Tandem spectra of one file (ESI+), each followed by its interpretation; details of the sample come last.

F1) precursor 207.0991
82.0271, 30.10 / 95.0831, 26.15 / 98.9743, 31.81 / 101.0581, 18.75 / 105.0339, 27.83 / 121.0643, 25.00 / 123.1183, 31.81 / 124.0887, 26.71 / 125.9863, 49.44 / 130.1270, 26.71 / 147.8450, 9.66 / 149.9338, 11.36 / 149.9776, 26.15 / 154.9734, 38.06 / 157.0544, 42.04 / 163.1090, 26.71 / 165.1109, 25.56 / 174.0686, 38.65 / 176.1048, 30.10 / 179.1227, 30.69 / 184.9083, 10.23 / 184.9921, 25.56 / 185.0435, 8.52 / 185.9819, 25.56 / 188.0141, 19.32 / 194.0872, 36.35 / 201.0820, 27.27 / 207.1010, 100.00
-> Neutral losses: CO2 to 163.1090. By mass alone: 123.1183 C9H15+. RT = 200 s

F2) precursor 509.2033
94.0432, 10.16 / 95.9032, 12.03 / 116.0018, 7.34 / 155.0727, 13.12 / 165.0882, 8.44 / 180.9558, 7.34 / 181.0499, 100.00 "C9H9O4+" / 181.0922, 7.81 / 182.0514, 7.97 / 185.0817, 8.44 "C9H13O4+" / 196.0925, 7.19 / 199.0589, 33.13 / 199.0885, 11.72 / 215.1110, 7.97 / 292.0326, 10.16 / 301.8961, 8.75 / 321.9328, 8.75 / 325.0970, 22.81 / 325.1605, 8.91 "C24H21O+" / 325.2661, 8.75 / 326.1595, 11.41 / 327.0920, 8.91 "C11H19O11+" / 338.1126, 7.34 / 343.1025, 23.12 "C15H19O9+" / 355.7195, 10.47 / 372.0494, 8.59 / 377.1673, 8.75 / 394.1919, 7.19 / 405.0560, 7.81 / 420.1391, 10.16 / 435.0334, 8.91 / 451.9901, 9.22 / 457.1489, 7.81 "C24H25O9+" / 491.0748, 7.97 / 491.1938, 8.12 "C25H31O10+" / 507.2878, 7.65
-> Ion formula probably C25H33O11+. Confidence 0.87. RT = 204 s

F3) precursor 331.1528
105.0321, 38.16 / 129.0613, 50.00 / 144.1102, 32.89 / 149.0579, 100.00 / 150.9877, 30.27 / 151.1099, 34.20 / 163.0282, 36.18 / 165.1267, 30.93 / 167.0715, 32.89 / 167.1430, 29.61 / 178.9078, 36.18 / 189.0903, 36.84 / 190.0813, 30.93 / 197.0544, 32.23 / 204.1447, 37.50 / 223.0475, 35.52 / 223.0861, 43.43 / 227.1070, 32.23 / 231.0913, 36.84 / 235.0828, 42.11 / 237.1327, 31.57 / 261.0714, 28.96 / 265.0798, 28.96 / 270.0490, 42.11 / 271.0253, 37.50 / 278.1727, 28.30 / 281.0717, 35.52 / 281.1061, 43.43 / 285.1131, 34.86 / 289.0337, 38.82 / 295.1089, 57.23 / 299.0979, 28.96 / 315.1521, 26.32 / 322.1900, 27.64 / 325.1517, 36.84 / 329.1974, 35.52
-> Ion formula probably C19H23O5+. The call may need more than this one scan. Some main peaks are unassigned, so the spectrum may be mixed. RT = 211 s

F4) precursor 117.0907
83.0478, 9.35 / 89.0595, 12.71 "C4H9O2+" / 97.9901, 2.64 / 117.0923, 100.00 "C6H13O2+ precursor"
-> Likely formula C6H12O2 ([M+H]+, ion C6H13O2+). Confidence 0.79. RT = 214 s.
Structure candidates for C6H12O2 [M+H]+, most likely first: ethyl butanoate, CCCC(=O)OCC, p=15% | Ethyl isobutyrate, CCOC(=O)C(C)C, p=13% | Butyl acetate, CCCCOC(C)=O, p=9% | other, p=63%

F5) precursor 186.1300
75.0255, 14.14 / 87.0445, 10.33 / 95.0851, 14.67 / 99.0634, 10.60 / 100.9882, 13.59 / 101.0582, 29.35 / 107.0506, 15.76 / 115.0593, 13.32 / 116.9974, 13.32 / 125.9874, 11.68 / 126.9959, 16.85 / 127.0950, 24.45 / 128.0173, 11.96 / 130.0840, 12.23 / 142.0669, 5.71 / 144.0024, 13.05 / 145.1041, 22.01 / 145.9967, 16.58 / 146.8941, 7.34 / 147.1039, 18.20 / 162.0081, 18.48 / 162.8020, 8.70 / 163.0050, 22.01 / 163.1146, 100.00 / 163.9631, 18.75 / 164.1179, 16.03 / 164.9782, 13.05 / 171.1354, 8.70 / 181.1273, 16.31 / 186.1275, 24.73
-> Unassigned. RT = 217 s

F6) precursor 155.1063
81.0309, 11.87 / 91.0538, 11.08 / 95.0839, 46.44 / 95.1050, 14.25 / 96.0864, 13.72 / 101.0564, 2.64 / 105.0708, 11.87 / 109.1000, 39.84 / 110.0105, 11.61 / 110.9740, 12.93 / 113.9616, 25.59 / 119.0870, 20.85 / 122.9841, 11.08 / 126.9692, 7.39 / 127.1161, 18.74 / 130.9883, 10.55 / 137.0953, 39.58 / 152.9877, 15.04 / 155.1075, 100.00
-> Likely formula C9H14O2 ([M+H]+, ion C9H15O2+). RT = 223 s

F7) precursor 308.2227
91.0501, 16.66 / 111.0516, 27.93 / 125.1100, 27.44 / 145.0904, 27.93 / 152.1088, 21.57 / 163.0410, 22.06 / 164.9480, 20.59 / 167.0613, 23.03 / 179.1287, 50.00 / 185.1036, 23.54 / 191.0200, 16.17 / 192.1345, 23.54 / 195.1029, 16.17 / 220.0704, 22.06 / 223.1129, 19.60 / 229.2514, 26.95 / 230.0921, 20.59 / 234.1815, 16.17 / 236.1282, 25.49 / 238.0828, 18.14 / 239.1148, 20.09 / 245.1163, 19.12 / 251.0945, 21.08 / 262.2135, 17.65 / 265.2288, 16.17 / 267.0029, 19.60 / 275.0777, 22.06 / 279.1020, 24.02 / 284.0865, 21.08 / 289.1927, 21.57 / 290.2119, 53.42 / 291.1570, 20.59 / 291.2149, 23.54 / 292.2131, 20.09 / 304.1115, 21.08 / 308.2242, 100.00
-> Likely formula C18H29NO3 ([M+H]+, ion C18H30NO3+). Some main peaks are unassigned, so the spectrum may be mixed. RT = 228 s

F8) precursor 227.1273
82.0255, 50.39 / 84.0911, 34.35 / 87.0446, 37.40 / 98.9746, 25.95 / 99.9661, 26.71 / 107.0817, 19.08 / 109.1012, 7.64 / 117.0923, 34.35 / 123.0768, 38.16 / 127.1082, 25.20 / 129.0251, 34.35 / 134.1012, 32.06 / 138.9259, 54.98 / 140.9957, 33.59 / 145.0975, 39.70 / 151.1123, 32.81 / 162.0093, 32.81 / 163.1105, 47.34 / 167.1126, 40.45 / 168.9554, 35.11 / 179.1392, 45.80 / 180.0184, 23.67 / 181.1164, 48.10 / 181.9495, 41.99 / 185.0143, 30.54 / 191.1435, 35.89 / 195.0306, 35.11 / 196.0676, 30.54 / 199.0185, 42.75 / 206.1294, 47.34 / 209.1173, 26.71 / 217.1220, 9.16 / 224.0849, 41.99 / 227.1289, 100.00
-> Ion formula probably C12H19O4+. The call may need more than this one scan. Some main peaks are unassigned, so the spectrum may be mixed. RT = 229 s

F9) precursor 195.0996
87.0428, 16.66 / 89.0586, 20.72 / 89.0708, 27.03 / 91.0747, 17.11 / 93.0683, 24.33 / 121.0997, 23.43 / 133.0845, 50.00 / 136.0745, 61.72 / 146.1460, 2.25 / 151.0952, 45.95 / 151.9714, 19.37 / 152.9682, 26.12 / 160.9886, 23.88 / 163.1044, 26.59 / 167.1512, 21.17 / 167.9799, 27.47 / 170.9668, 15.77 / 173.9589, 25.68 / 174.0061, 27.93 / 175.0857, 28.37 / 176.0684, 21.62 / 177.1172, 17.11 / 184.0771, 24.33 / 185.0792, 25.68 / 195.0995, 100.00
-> Neutral losses: C2H2O3 to 121.0997. By mass alone: 91.0747 C4H11O2+, 89.0708 C3H9N2O+, 89.0586 C4H9O2+. RT = 234 s

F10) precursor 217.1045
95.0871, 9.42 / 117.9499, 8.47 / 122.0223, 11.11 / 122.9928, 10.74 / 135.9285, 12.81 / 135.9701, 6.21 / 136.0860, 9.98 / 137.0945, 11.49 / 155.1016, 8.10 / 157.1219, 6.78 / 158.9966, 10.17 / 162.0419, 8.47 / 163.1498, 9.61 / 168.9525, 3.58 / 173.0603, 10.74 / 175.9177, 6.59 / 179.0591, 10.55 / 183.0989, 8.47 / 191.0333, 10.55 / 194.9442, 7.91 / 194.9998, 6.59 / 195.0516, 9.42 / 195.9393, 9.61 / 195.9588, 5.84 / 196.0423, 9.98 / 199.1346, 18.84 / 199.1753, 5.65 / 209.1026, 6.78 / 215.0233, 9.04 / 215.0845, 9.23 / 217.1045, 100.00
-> No confident match or formula. RT = 235 s

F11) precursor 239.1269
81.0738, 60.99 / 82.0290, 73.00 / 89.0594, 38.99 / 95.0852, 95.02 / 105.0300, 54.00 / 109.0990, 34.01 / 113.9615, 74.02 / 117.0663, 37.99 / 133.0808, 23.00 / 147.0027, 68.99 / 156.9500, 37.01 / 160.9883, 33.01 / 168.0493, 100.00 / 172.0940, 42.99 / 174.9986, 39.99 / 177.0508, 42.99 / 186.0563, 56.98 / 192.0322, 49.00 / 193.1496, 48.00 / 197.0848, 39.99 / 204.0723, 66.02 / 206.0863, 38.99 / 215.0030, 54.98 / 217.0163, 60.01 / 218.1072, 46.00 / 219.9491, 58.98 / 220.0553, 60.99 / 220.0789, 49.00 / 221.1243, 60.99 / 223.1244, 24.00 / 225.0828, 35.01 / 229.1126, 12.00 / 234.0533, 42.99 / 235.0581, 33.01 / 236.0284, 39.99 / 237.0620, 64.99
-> By mass alone: 89.0594 C4H9O2+. RT = 238 s

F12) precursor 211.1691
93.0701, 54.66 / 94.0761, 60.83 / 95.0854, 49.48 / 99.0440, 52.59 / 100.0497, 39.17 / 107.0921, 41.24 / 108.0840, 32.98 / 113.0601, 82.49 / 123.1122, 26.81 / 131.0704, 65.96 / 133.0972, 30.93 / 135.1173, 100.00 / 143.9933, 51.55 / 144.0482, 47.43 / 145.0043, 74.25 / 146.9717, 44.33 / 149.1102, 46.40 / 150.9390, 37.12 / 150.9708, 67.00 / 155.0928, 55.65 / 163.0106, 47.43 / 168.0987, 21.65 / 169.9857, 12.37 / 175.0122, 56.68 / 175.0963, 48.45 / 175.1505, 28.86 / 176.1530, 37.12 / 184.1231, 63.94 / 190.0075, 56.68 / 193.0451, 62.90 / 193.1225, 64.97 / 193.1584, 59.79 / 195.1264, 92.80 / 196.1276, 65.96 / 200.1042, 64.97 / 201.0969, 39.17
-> Neutral losses: H2O to 193.1584. By mass alone: 135.1173 C10H15+, 93.0701 C7H9+. RT = 244 s

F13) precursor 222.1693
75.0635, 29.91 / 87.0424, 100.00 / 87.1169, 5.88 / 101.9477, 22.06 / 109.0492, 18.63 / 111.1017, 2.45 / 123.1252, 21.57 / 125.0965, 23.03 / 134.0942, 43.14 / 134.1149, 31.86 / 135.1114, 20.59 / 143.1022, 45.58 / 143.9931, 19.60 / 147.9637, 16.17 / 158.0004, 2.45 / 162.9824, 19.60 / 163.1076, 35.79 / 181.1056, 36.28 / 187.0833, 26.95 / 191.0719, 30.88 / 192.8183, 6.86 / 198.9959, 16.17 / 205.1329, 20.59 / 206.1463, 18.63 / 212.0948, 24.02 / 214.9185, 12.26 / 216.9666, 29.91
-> By mass alone: 163.1076 C6H15N2O3+, 87.1169 C6H15+. RT = 249 s

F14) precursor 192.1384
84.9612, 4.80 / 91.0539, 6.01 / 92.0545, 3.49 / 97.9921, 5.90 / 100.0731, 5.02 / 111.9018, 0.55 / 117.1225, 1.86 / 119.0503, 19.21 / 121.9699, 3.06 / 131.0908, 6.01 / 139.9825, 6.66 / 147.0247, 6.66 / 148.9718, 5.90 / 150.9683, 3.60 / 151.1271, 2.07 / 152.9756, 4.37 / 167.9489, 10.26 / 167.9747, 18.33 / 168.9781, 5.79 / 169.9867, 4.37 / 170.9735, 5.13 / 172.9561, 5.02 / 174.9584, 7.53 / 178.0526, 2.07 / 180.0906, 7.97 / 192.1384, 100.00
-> Ion formula probably C12H18NO+. RT = 251 s

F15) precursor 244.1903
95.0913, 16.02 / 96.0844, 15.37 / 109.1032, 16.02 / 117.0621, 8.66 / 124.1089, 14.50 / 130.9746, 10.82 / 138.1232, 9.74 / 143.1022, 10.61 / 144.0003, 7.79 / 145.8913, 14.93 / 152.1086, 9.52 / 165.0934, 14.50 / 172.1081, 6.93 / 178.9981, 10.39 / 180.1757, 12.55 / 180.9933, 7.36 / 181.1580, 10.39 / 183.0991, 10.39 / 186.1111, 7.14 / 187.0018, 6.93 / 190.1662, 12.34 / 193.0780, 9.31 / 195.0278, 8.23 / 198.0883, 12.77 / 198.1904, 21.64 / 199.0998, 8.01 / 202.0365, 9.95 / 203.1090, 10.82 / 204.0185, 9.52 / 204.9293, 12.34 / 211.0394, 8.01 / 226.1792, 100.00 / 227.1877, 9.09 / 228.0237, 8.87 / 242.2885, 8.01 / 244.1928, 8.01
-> Ion formula probably C13H26NO3+. Some main peaks are unassigned, so the spectrum may be mixed. RT = 252 s

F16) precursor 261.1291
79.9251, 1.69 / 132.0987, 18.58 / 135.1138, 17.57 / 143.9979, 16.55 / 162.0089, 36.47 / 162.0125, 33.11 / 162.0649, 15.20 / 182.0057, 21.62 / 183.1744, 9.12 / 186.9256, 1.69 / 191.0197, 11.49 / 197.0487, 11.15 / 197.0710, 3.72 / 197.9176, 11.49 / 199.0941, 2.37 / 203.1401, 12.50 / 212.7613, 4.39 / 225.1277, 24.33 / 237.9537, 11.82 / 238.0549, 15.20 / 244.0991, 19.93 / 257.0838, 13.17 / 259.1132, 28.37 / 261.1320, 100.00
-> Ranked ion formulas (unconfirmed): C11H21N2O3S+ (score 0.23, explains 41%). RT = 258 s

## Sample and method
Species: Homo sapiens
Instrument: maXis
Preparation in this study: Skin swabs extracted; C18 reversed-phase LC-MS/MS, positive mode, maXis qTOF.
Sample: method: C18 reversed-phase, positive mode, maXis; material: skin swab
Study: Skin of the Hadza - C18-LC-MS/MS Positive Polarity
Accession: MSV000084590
